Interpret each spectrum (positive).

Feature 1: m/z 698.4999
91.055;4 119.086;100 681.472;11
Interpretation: Likely formula C42H64O7 ([M+NH4]+, ion C42H68NO7+). Confidence 0.71. CE 30.
Possible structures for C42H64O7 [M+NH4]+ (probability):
  CCCCCCCCCCCCCCCCCC(=O)OCC(O)C1OC(c2ccc(C)c(C)c2)OC2COC(c3ccc(C)c(C)c3)OC21: 0.33
  not listed: 0.67
Peaks:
  119.086 = C9H11+

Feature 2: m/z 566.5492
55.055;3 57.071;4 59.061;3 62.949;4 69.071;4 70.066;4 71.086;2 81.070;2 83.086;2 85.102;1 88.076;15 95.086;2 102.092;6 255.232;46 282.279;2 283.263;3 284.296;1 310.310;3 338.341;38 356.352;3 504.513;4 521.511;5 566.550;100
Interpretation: Best ion formula, uncertain: C36H72NO3+. CE 30.

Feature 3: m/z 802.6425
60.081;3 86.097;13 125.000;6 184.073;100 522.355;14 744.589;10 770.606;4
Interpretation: A weak lead: SM 39:3;O3, C44H85N2O7P, [M+NH4]+. Confidence 0.60. CE 30.
Peaks:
  86.097 = C5H12N+
  125.000 = C2H6O4P+

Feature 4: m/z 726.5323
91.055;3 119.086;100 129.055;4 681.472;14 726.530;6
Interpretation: Ranked ion formulas (unconfirmed): C44H72NO7+ (score 0.21, explains 80%). Fragments with one fitting formula: 119.086 C9H11+. CE 30.

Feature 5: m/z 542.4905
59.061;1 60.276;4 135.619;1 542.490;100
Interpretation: The ion is C34H65NNaO2+. Another ion of the same compound would help confirm this. CE 30.

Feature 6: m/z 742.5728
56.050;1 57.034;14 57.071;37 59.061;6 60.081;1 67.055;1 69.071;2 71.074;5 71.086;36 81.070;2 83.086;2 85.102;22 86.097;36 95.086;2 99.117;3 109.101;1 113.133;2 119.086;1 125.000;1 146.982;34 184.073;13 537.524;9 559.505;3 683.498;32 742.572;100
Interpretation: Likely formula C40H82NO7P ([M+Na]+, ion C40H82NNaO7P+). Likely class: Glycerophospholipids. Confidence 0.85. CE 30.
Peaks:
  57.034 = C3H5O+
  57.071 = C4H9+
  69.071 = C5H9+
  71.086 = C5H11+
  81.070 = C6H9+
  83.086 = C6H11+
  85.102 = C6H13+
  86.097 = C5H12N+
  95.086 = C7H11+
  99.117 = C7H15+
  113.133 = C8H17+
  146.982 = C2H5NaO4P+
  742.572 = precursor

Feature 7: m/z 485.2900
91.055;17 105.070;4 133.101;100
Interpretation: Likely CCCc1ccc(C2OC(C(O)CO)C3OC(c4ccc(CCC)cc4)OC(CCC)C3O2)cc1 (C29H40O6, [M+H]+). Likely class: Benzene and substituted derivatives. Confidence 0.87. CE 30.
Possible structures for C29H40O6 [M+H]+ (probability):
  CCCc1ccc(C2OC(C(O)CO)C3OC(c4ccc(CCC)cc4)OC(CCC)C3O2)cc1: 0.87
  not listed: 0.13
Peaks:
  91.055 = C7H7+ benzyl/tropylium
  133.101 = C10H13+

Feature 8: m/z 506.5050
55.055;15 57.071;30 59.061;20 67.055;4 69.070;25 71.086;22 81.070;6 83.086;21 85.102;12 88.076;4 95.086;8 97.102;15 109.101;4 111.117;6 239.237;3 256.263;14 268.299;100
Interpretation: Best ion formula, uncertain: C32H64N3O+. Confidence 0.53. CE 30.
Peaks:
  55.055 = C4H7+
  57.071 = C4H9+
  59.061 = C2H7N2+
  67.055 = C5H7+
  69.070 = C5H9+
  71.086 = C5H11+
  81.070 = C6H9+
  83.086 = C6H11+
  85.102 = C6H13+
  95.086 = C7H11+
  97.102 = C7H13+
  111.117 = C8H15+

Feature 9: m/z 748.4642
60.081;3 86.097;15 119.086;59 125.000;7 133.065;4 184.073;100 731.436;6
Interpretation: Fragments with one fitting formula: 119.086 C9H11+, 86.097 C5H12N+. CE 30.

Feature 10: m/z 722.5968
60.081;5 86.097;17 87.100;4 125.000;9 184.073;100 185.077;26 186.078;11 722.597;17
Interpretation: The ion is C40H83NO7P+. Likely class: Glycerophospholipids. What was isolated is the M+2 isotope of that ion. Confidence 0.96. CE 30.

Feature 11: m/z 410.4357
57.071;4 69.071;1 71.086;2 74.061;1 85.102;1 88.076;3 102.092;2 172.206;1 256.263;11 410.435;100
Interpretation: Likely formula C27H55NO ([M+H]+, ion C27H56NO+). CE 30.

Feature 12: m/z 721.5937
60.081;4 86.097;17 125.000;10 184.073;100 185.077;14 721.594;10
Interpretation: The ion is C40H83NO7P+. Likely class: Glycerophospholipids. What was isolated is the M+1 isotope of that ion. Confidence 0.98. CE 30.

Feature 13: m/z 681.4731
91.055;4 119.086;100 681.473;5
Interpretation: Best ion formula, uncertain: C42H65O7+. Another ion of the same compound would help confirm this. Confidence 0.71. CE 30.
Peaks:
  119.086 = C9H11+
  681.473 = precursor

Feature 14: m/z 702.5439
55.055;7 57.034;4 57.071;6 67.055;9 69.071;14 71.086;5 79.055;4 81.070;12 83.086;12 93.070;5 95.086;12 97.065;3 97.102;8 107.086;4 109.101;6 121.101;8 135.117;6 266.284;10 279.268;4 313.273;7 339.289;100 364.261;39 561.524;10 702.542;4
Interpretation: The ion is C39H77NO7P+. CE 30.

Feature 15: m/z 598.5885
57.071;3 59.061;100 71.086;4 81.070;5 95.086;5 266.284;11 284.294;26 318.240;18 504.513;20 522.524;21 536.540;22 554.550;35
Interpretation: Fragments with one fitting formula: 81.070 C6H9+, 59.061 C2H7N2+. CE 30.

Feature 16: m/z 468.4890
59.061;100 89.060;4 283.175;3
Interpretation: Ranked ion formulas (unconfirmed): C29H62N3O+ (score 0.30, explains 54%). Fragments with one fitting formula: 59.061 C2H7N2+. CE 30.

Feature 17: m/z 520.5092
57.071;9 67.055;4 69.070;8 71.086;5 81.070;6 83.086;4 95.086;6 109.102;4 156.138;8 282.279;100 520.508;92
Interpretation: The ion is C34H66NO2+. CE 30.

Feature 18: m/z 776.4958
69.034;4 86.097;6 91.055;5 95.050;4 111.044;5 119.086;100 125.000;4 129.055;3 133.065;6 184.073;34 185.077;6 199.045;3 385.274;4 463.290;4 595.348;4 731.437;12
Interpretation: Fragments with one fitting formula: 133.065 C9H9O+, 119.086 C9H11+, 86.097 C5H12N+. CE 30.

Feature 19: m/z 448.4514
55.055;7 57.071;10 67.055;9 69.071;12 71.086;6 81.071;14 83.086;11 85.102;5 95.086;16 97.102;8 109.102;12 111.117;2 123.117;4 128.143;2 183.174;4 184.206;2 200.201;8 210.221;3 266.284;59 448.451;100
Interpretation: Best ion formula, uncertain: C30H58NO+. Confidence 0.61. CE 30.
Peaks:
  55.055 = C4H7+
  57.071 = C4H9+
  67.055 = C5H7+
  69.071 = C5H9+
  71.086 = C5H11+
  81.071 = C6H9+
  83.086 = C6H11+
  85.102 = C6H13+
  95.086 = C7H11+
  97.102 = C7H13+
  109.102 = C8H13+
  111.117 = C8H15+
  123.117 = C9H15+
  183.174 = C12H23O+
  200.201 = C12H26NO+
  448.451 = precursor
